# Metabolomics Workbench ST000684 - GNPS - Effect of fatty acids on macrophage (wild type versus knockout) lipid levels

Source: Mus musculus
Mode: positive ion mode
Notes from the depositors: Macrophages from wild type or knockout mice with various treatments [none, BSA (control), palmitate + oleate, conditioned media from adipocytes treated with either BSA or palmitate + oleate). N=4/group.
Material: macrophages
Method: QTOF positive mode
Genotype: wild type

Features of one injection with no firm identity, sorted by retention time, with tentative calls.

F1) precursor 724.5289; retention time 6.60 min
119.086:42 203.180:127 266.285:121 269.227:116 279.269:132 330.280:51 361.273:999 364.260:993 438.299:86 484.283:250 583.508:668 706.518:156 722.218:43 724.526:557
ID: Tentatively the lipid PE O-36:5 (C41H74NO7P, [M+H]+).
Peak assignments: 119.086 C9H11+ | 203.180 C15H23+ | 266.285 C18H36N+ | 269.227 C20H29+ | 279.269 C19H35O+ | 330.280 C22H36NO+ | 361.273 C23H37O3+ | 364.260 C18H39NO4P+ | 438.299 C21H45NO6P+ | 484.283 C25H43NO6P+ | 583.508 C39H67O3+ | 706.518 C41H73NO6P+ (H2O lost) | 724.526 precursor

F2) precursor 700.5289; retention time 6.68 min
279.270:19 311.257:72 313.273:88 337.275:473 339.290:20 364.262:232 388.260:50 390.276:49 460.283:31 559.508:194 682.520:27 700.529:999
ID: Tentatively the lipid PE O-34:3 (C39H74NO7P, [M+H]+).
Peak assignments: 311.257 C19H35O3+ | 313.273 C19H37O3+ | 337.275 C21H37O3+ | 339.290 C21H39O3+ | 388.260 C20H39NO4P+ | 390.276 C20H41NO4P+ | 460.283 C23H43NO6P+ | 559.508 C37H67O3+ | 700.529 precursor

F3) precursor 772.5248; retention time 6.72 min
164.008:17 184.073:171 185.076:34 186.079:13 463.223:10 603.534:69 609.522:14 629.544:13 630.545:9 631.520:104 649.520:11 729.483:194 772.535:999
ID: Best ion formula, uncertain: C43H76NNaO7P+.
Peak assignments: 164.008 C2H8NNaO4P+ | 729.483 C41H71NaO7P+ (C2H5N lost)

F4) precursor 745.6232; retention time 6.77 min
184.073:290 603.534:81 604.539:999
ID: Ion formula C42H86N2O6P+; adduct and structure open.

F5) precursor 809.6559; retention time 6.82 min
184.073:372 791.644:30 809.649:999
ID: Likely the lipid SM 42:4;O2 (C47H89N2O6P, [M+H]+). This scan alone may not settle the call.
Peak assignments: 184.073 C5H15NO4P+ | 791.644 C47H88N2O5P+ (H2O lost) | 809.649 precursor

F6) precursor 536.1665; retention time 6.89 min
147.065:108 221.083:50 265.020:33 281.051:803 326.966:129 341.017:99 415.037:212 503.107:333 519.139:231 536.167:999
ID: Likely siloxane background ion.

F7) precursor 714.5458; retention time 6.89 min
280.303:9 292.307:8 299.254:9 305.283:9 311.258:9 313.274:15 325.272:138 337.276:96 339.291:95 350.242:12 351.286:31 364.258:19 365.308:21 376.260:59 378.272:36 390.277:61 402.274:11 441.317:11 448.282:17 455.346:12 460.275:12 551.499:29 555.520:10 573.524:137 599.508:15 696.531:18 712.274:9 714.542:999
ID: C40H77NO7P+; most likely C40H76NO7P as [M+H]+. No structure assigned. Likely class: Glycerophospholipids. This scan alone may not settle the call.
Peak assignments: 305.283 C21H37O+ | 311.258 C19H35O3+ | 313.274 C19H37O3+ | 325.272 C20H37O3+ | 337.276 C24H35N+• | 339.291 C21H39O3+ | 365.308 C26H39N+• | 376.260 C19H39NO4P+ | 448.282 C22H43NO6P+ | 573.524 C38H69O3+ | 696.531 C40H75NO6P+ (H2O lost) | 714.542 precursor

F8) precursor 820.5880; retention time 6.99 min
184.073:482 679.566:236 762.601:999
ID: Best ion formula, uncertain: C47H83NO8P+.

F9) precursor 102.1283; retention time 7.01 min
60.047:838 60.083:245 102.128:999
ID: Best ion formula, uncertain: C6H16N+.

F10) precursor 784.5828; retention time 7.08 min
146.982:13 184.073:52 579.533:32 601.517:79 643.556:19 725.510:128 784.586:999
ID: Best ion formula, uncertain: C42H84NNaO8P+. Likely class: Glycerophospholipids.
Peak assignments: 146.982 C2H5NaO4P+ | 725.510 C39H75NaO8P+ (C3H9N lost) | 784.586 precursor

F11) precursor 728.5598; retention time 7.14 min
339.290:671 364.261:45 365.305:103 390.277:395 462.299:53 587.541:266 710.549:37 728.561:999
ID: Tentatively the lipid PE O-36:3 (C41H78NO7P, [M+H]+).
Peak assignments: 339.290 C21H39O3+ | 365.305 C23H41O3+ | 462.299 C23H45NO6P+ | 587.541 C39H71O3+ | 710.549 C41H77NO6P+ (H2O lost) | 728.561 precursor

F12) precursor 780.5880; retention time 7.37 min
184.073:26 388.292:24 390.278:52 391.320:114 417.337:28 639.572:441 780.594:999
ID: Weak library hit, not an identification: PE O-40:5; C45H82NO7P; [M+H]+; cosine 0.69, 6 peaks. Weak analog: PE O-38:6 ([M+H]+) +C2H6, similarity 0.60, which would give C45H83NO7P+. Formula: undetermined.

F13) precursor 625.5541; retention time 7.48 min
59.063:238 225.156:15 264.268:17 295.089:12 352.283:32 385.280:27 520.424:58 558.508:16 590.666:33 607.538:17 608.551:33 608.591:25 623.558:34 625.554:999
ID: Best ion formula, uncertain: C37H73N2O5+. This scan alone may not settle the call.

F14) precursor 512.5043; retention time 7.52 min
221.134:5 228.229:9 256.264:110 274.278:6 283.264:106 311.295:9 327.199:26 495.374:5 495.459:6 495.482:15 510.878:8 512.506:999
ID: Best ion formula, uncertain: C32H66NO3+.
Peak assignments: 256.264 C16H34NO+ | 283.264 C18H35O2+ | 311.295 C20H39O2+ | 512.506 precursor

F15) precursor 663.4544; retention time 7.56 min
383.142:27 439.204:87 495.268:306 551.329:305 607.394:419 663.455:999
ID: Best ion formula, uncertain: C42H64O4P+. This ion alone may not settle the call.
